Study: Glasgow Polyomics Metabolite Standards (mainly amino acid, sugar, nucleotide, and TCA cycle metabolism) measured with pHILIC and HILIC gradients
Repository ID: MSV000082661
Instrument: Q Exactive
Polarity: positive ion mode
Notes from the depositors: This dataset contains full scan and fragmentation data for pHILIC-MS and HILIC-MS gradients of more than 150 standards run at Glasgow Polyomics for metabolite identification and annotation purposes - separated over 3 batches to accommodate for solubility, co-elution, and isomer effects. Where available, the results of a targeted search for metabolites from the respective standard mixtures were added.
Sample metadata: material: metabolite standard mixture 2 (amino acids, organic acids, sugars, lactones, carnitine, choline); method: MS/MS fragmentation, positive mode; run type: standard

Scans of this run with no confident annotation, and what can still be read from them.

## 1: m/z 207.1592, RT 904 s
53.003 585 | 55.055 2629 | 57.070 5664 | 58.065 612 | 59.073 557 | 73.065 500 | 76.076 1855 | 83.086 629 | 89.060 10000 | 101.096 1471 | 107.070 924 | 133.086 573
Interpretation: Low-mass fragments fit 133.086 C6H13O3+, 107.070 C4H11O3+, 101.096 C6H13O+, 89.060 C4H9O2+, 73.065 C4H9O+, 58.065 C3H8N+, 57.070 C4H9+. Often a marker: 89.060 (polyethylene glycol unit); isomers are possible.

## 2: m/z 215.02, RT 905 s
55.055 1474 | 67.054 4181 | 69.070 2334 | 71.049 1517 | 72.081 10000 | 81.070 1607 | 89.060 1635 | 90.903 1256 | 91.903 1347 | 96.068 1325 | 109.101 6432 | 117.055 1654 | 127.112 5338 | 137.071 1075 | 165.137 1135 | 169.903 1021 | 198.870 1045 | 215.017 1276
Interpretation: Low-mass fragments fit 117.055 C5H9O3+, 71.049 C4H7O+, 67.054 C5H7+, 55.055 C4H7+.

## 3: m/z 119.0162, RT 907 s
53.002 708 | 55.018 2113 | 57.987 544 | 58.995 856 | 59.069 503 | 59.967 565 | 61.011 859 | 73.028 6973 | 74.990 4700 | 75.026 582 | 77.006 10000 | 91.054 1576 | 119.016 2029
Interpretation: Low-mass fragments fit 73.028 C3H5O2+, 55.018 C3H3O+.

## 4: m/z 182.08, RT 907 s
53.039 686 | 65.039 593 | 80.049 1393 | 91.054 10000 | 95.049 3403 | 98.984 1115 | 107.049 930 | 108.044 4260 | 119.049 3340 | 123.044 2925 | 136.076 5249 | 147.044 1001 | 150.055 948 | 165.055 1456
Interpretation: Low-mass fragments fit 136.076 C8H10NO+, 123.044 C7H7O2+, 108.044 C6H6NO+, 107.049 C7H7O+, 95.049 C6H7O+, 91.054 C7H7+, 80.049 C5H6N+, 65.039 C5H5+, 53.039 C4H5+. Often a marker: 136.076 (tyrosine immonium), 91.054 (benzyl or tropylium); isomers are possible.

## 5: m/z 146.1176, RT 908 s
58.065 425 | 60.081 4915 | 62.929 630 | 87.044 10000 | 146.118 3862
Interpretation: Low-mass fragments fit 87.044 C4H7O2+, 60.081 C3H10N+. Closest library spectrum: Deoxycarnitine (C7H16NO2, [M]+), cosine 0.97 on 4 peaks; too weak to name it.

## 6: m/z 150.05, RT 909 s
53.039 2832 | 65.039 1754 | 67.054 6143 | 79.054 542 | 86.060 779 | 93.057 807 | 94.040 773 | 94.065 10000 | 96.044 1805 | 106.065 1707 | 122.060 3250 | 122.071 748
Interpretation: Low-mass fragments fit 79.054 C6H7+.

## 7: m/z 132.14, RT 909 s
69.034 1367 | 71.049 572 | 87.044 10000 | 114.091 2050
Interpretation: Not annotated.

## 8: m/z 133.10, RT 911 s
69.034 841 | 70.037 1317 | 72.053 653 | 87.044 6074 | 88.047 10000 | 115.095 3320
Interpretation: No confident match or formula.

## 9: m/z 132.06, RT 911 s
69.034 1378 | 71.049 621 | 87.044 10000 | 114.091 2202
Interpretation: Low-mass fragments fit 71.049 C4H7O+.

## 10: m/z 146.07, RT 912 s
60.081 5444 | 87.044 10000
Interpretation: Low-mass fragments fit 87.044 C4H7O2+.

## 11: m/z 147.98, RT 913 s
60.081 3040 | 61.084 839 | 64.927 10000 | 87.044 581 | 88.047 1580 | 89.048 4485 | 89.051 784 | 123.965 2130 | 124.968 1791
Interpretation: Likely inorganic or metal-containing ion. Estimated probability 0.80.

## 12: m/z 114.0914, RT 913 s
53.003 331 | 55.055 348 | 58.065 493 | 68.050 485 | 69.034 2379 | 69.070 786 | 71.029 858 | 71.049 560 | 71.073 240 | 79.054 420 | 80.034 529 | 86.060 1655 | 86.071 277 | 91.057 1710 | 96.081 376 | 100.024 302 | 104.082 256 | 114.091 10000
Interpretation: Low-mass fragments fit 96.081 C6H10N+, 86.071 C3H8N3+, 86.060 C4H8NO+, 71.049 C4H7O+, 69.070 C5H9+, 69.034 C4H5O+, 68.050 C4H6N+, 58.065 C3H8N+, 55.055 C4H7+.

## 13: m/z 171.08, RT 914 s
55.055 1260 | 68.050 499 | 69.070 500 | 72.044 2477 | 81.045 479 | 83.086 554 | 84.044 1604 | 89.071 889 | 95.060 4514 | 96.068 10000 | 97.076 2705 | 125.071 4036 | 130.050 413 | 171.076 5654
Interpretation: Low-mass fragments fit 83.086 C6H11+, 69.070 C5H9+, 55.055 C4H7+.

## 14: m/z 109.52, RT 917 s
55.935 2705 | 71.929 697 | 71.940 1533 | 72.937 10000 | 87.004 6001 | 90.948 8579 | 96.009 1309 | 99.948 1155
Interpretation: Likely inorganic or metal-containing ion. Estimated probability 0.80.

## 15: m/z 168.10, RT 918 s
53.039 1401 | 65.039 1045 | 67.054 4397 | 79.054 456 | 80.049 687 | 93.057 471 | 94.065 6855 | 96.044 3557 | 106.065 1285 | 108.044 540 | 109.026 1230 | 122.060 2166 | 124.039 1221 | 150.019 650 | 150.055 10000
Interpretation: Low-mass fragments fit 124.039 C6H6NO2+, 122.060 C7H8NO+, 108.044 C6H6NO+, 106.065 C7H8N+, 96.044 C5H6NO+, 94.065 C6H8N+, 80.049 C5H6N+.

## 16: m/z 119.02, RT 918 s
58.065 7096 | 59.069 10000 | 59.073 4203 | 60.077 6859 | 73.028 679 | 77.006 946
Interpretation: Low-mass fragments fit 73.028 C3H5O2+.

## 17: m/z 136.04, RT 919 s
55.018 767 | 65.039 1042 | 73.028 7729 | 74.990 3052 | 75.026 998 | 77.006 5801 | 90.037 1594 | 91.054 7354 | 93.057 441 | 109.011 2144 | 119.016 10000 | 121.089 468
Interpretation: Low-mass fragments fit 65.039 C5H5+, 55.018 C3H3O+.

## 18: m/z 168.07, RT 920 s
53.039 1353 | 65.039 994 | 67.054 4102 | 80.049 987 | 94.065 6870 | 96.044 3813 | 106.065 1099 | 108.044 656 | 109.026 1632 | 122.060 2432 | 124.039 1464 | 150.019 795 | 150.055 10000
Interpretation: Low-mass fragments fit 106.065 C7H8N+, 94.065 C6H8N+.

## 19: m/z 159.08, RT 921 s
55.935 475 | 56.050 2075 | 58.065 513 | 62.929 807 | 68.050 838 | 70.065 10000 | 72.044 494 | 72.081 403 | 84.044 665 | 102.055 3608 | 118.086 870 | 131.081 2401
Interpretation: No confident match or formula.

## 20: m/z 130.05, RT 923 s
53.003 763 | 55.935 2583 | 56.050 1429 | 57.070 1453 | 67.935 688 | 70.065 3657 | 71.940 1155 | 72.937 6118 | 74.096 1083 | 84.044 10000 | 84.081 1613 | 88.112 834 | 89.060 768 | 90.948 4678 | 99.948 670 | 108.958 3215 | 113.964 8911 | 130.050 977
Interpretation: Low-mass fragments fit 84.044 C4H6NO+, 70.065 C4H8N+, 56.050 C3H6N+. Often a marker: 84.044 (glutamate or glutamine fragment), 70.065 (proline immonium); isomers are possible.

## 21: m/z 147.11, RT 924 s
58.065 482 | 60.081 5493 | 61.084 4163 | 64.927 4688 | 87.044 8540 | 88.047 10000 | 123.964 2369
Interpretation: Unassigned.

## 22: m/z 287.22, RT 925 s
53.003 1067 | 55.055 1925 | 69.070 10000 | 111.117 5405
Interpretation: Low-mass fragments fit 111.117 C8H15+, 69.070 C5H9+, 55.055 C4H7+.

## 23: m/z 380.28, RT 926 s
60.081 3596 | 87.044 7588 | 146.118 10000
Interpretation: Low-mass fragments fit 146.118 C7H16NO2+, 87.044 C4H7O2+, 60.081 C3H10N+.

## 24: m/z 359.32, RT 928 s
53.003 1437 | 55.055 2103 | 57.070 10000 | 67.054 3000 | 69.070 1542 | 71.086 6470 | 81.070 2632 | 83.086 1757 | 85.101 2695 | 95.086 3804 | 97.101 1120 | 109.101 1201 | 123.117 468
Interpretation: Low-mass fragments fit 109.101 C8H13+, 97.101 C7H13+, 95.086 C7H11+, 85.101 C6H13+, 83.086 C6H11+, 81.070 C6H9+, 71.086 C5H11+, 69.070 C5H9+, 67.054 C5H7+, 57.070 C4H9+, 55.055 C4H7+.

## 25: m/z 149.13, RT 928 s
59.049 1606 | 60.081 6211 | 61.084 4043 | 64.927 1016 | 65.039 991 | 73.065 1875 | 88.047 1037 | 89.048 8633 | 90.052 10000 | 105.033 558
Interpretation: Low-mass fragments fit 73.065 C4H9O+, 60.081 C3H10N+, 59.049 C3H7O+.
